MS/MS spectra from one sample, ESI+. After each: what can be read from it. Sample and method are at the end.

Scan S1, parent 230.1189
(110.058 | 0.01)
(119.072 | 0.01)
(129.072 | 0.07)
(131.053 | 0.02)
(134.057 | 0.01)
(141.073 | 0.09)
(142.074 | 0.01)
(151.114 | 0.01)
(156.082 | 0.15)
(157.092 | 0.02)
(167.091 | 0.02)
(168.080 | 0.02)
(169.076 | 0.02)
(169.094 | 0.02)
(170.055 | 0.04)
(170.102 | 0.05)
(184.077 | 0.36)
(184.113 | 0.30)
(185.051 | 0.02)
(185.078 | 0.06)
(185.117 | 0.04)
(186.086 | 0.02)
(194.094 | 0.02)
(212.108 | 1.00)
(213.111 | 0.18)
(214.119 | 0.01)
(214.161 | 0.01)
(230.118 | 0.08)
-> Mass differences fit H2O to 212.108, CH2O2 to 184.113, C2H6O to 184.077. Ranked ion formulas (unconfirmed): C14H16NO2+ 0.85. The first would be C14H15NO2 as [M+H]+. Assuming C14H16NO2+: fragment formulas: 212.108 C14H14NO+, 184.113 C13H14N+, 184.077 C12H10NO+, 156.082 C11H10N+, 129.072 C10H9+. It comes off at 4.5 min.

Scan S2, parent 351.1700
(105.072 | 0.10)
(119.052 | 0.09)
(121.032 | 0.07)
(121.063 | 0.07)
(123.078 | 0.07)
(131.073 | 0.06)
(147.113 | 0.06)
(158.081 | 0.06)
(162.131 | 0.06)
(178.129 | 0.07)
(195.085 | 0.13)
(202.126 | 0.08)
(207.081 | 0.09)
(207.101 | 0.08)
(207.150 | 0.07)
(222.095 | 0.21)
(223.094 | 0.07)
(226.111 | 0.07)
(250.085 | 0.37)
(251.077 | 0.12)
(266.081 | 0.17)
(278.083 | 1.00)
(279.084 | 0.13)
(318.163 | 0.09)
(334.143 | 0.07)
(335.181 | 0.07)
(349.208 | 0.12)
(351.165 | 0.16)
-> Best ion formula, uncertain: C19H24N2NaO3+. Another ion of the same compound would help confirm this. Much of the strong signal is not assigned to this ion. It comes off at 3.9 min.

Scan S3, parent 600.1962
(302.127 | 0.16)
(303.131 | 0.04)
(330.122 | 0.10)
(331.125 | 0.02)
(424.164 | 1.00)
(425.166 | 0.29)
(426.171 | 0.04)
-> C32H30N3O9+; most likely C32H29N3O9 as [M+H]+. No structure assigned. It comes off at 4.2 min.
Candidates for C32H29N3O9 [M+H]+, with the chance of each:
O=C(O)C1OC(Oc2c(Cc3ccc(O)cc3)nc3c(Cc4ccccc4)nc(-c4ccc(O)cc4)cn23)C(O)C(O)C1O (0.39)
not listed (0.61)

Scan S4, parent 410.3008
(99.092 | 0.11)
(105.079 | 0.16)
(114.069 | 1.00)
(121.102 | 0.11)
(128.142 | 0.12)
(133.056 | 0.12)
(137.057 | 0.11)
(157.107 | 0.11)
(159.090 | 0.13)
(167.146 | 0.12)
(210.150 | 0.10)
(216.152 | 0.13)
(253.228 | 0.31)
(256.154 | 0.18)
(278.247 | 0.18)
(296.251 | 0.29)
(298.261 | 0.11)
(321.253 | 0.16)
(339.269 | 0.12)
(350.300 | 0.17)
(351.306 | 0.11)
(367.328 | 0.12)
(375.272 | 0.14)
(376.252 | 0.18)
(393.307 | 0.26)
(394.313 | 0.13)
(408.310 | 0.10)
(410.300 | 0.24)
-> Low-mass fragments fit 128.142 C8H18N+, 121.102 C9H13+, 99.092 C5H11N2+. Ranked ion formulas (unconfirmed): C22H40N3O4+ 0.17. It comes off at 4.8 min.

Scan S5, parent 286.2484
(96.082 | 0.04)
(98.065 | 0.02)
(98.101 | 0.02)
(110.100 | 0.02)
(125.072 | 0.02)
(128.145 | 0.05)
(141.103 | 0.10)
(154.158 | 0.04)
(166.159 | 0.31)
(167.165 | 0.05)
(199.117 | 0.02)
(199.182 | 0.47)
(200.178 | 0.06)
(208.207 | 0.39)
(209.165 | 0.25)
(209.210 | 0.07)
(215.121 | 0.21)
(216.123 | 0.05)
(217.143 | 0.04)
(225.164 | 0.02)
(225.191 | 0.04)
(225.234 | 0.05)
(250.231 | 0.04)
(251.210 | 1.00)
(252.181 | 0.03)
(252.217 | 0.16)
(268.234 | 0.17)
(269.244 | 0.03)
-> Mass differences fit H2O + NH3 to 251.210. Ranked ion formulas (unconfirmed): C15H32N3O2+ 0.82. The first would be C15H31N3O2 as [M+H]+. Assuming C15H32N3O2+: assigned ions: 251.210 C15H27N2O+, 250.231 C15H28N3+, 225.234 C14H29N2+, 209.165 C12H21N2O+, 208.207 C14H26N+, 199.182 C11H23N2O+, 166.159 C11H20N+, 141.103 C7H13N2O+, 128.145 C8H18N+, 96.082 C6H10N+. It comes off at 3.8 min.

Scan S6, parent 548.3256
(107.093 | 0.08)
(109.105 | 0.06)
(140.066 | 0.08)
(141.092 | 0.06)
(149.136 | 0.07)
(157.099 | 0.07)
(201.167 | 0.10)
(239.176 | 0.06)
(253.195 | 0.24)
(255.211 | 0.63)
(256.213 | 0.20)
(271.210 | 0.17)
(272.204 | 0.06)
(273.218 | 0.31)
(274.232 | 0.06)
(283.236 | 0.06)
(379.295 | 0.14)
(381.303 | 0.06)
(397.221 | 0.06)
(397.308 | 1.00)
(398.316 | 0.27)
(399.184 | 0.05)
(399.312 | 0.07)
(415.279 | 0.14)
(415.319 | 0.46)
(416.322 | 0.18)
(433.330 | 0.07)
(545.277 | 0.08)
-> The ion is C27H50NO8S+. Another ion of the same compound would help confirm this. It comes off at 4.8 min.

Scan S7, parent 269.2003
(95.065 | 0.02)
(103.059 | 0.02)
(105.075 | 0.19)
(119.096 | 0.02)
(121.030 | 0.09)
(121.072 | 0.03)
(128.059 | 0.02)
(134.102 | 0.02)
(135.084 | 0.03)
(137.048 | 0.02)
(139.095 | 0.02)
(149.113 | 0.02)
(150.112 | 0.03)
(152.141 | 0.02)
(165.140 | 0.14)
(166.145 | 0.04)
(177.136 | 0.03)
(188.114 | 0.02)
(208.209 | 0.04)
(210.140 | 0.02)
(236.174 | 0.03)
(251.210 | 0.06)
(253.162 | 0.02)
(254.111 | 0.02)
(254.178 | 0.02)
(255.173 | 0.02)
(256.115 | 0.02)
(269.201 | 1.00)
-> Best ion formula, uncertain: C16H26N2Na+. Another ion of the same compound would help confirm this. It comes off at 3.9 min.

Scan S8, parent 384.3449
(109.107 | 0.06)
(133.106 | 0.04)
(138.064 | 0.04)
(140.110 | 0.05)
(151.119 | 0.05)
(153.095 | 0.05)
(154.126 | 0.08)
(164.100 | 0.04)
(172.134 | 0.11) = C9H18NO2+
(184.070 | 0.12)
(187.088 | 0.04)
(195.084 | 0.04)
(197.137 | 0.05)
(211.133 | 0.04) = C12H19O3+
(228.197 | 1.00) = C13H26NO2+
(229.205 | 0.07)
(243.210 | 0.04)
(283.127 | 0.05)
(285.197 | 0.04)
(324.317 | 0.09)
(325.330 | 0.06)
(340.242 | 0.04)
(340.286 | 0.04)
(364.288 | 0.05)
(365.289 | 0.04)
(365.353 | 0.04)
(368.352 | 0.06)
(382.284 | 0.05)
-> Best ion formula, uncertain: C23H46NO3+. It comes off at 5.2 min.

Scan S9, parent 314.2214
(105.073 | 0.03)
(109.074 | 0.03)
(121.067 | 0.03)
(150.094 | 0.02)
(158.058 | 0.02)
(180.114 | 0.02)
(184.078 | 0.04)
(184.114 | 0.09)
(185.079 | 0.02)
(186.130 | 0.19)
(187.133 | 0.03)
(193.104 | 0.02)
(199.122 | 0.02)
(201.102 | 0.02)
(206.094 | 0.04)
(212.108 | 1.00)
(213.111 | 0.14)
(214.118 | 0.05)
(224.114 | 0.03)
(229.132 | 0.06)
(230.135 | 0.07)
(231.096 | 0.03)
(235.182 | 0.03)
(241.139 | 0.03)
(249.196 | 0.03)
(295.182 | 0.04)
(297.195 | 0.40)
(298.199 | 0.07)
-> Mass differences fit NH3 to 297.195. Ranked ion formulas (unconfirmed): C19H28N3O+ 0.91. The first would be C19H27N3O as [M+H]+. Assuming C19H28N3O+: peaks explained: 297.195 C19H25N2O+, 229.132 C14H17N2O+, 212.108 C14H14NO+, 186.130 C13H16N+, 184.114 C13H14N+. It comes off at 3.9 min.

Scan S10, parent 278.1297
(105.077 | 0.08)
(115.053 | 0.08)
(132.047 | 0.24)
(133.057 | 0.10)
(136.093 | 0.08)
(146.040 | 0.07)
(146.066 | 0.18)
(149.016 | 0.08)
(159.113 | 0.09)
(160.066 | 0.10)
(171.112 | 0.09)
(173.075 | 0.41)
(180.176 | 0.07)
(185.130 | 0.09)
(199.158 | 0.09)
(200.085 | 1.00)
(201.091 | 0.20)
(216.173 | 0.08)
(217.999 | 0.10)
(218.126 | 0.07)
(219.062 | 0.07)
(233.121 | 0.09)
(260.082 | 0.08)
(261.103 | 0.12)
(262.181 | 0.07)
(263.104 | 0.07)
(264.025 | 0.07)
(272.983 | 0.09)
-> Mass differences fit NH3 to 261.103, C6H6 to 200.085. It comes off at 4.3 min.

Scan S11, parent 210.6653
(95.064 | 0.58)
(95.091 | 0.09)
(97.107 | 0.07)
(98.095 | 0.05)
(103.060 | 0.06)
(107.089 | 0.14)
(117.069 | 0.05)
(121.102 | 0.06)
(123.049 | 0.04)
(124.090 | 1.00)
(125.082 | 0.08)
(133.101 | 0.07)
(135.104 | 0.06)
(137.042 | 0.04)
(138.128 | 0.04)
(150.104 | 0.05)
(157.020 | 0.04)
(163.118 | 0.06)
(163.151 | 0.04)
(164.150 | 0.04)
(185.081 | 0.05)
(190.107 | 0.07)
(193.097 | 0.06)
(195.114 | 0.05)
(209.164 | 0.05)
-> No annotation. It comes off at 4.2 min.

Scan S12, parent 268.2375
(96.085 | 0.09)
(105.068 | 0.03)
(107.056 | 0.03)
(110.082 | 0.03)
(110.099 | 0.11)
(125.074 | 0.04)
(128.135 | 0.04)
(141.098 | 0.05)
(150.101 | 0.04)
(154.160 | 0.14) = C10H20N+
(163.124 | 0.04)
(166.160 | 0.78) = C11H20N+
(167.163 | 0.08)
(195.082 | 0.04)
(196.134 | 0.03)
(199.180 | 0.57) = C11H23N2O+ (loss of C4H7N)
(200.180 | 0.11)
(208.207 | 0.77) = C14H26N+ (loss of CH4N2O)
(209.084 | 0.04)
(209.165 | 0.24) = C12H21N2O+ (loss of C3H9N)
(209.206 | 0.15)
(210.165 | 0.07)
(234.169 | 0.05)
(250.225 | 0.05)
(251.148 | 0.05)
(251.211 | 1.00) = C15H27N2O+ (loss of NH3)
(252.214 | 0.20)
(253.214 | 0.03)
-> Best ion formula, uncertain: C15H30N3O+. It comes off at 3.8 min.

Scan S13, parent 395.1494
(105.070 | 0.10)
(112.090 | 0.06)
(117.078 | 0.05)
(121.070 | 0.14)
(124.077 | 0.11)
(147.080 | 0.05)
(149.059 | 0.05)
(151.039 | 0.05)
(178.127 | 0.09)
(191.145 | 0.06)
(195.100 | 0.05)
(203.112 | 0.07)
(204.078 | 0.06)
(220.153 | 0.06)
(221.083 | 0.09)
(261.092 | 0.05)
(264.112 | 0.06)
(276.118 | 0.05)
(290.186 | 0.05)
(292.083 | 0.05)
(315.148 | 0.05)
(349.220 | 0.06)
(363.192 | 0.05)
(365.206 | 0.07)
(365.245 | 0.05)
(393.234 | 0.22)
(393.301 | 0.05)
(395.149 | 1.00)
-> Best ion formula, uncertain: C21H24NaO6+. Another ion of the same compound would help confirm this. It comes off at 3.8 min.

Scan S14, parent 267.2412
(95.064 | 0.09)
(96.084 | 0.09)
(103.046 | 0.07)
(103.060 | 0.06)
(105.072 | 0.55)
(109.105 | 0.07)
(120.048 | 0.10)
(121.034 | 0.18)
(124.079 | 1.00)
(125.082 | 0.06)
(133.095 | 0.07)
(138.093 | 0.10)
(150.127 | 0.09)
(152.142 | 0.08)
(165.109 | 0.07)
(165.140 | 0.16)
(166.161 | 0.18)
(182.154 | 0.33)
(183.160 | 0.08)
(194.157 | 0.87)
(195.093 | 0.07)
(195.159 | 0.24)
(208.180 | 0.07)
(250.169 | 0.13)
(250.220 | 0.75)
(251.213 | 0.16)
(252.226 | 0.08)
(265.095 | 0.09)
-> Low-mass fragments fit 165.140 C10H17N2+. It comes off at 3.9 min.

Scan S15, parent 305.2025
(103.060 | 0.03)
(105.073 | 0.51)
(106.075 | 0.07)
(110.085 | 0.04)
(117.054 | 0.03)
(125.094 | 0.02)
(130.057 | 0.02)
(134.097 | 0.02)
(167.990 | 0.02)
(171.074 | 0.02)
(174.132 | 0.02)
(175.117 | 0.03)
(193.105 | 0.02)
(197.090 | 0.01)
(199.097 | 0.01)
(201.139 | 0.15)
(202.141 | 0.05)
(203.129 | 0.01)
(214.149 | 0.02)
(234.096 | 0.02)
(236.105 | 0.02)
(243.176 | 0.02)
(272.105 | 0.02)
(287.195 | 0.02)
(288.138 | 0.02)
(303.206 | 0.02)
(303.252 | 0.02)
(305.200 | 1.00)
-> Ranked ion formulas (unconfirmed): C18H29N2S+ 0.10. It comes off at 4.4 min.

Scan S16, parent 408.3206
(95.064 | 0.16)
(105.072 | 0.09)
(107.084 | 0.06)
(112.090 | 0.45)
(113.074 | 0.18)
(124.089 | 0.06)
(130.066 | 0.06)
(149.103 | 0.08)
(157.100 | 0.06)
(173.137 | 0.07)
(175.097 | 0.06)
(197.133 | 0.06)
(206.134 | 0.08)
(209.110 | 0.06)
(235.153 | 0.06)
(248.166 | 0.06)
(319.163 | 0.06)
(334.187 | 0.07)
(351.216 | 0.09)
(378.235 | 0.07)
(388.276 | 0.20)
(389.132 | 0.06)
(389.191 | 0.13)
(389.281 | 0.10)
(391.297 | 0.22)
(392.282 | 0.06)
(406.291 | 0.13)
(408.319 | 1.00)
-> Mass differences fit NH3 to 391.297. It comes off at 3.9 min.

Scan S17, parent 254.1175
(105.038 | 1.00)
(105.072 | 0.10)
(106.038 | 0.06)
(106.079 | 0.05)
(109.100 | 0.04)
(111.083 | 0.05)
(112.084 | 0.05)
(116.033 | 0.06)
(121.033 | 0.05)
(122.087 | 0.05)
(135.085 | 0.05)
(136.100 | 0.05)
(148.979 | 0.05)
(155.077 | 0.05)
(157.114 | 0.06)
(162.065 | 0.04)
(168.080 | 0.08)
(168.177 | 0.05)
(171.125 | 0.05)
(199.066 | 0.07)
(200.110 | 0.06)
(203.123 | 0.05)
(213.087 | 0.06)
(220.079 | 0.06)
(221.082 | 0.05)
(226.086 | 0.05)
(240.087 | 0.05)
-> Best ion formula, uncertain: C16H16NO2+. This scan alone may not settle the call. Much of the strong signal is not assigned to this ion. It comes off at 5.0 min.

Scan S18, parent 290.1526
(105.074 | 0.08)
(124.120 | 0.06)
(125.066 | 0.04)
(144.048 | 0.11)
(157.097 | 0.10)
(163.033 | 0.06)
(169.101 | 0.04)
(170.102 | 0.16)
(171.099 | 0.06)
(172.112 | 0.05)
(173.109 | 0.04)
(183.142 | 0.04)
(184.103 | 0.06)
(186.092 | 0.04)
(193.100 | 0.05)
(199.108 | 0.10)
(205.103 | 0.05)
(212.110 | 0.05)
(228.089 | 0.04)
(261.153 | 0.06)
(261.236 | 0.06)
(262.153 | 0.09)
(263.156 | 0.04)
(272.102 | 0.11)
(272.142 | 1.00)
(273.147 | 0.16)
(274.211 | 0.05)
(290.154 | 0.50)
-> Mass differences fit H2O to 272.142. Ranked ion formulas (unconfirmed): C12H24N3O3S+ 0.69. The first would be C12H23N3O3S as [M+H]+. Assuming C12H24N3O3S+: assigned ions: 272.142 C12H22N3O2S+, 212.110 C11H18NOS+, 205.103 C8H17N2O2S+, 199.108 C9H15N2O3+, 193.100 C7H17N2O2S+, 173.109 C11H13N2+, 170.102 C9H16NS+, 157.097 C7H13N2O2+, 144.048 C6H10NOS+, 105.074 C5H13S+. It comes off at 5.1 min.

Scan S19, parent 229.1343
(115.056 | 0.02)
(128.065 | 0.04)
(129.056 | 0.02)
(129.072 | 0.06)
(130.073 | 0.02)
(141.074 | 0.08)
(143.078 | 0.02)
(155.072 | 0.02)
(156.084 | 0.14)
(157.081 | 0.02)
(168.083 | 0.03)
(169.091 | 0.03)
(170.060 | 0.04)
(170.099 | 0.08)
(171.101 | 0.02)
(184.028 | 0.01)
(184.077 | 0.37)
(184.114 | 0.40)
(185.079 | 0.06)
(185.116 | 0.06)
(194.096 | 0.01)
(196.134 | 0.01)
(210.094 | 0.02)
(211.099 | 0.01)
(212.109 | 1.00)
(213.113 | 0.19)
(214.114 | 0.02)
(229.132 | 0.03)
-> Mass differences fit NH3 to 212.109, CH3NO to 184.114, C2H7N to 184.077. Ranked ion formulas (unconfirmed): C14H17N2O+ 0.86. The first would be C14H16N2O as [M+H]+. Assuming C14H17N2O+: fragments: 212.109 C14H14NO+, 184.114 C13H14N+, 184.077 C12H10NO+, 170.060 C11H8NO+. It comes off at 4.4 min.

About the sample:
Source given for the study: animalia
Instrument: maXis
Preparation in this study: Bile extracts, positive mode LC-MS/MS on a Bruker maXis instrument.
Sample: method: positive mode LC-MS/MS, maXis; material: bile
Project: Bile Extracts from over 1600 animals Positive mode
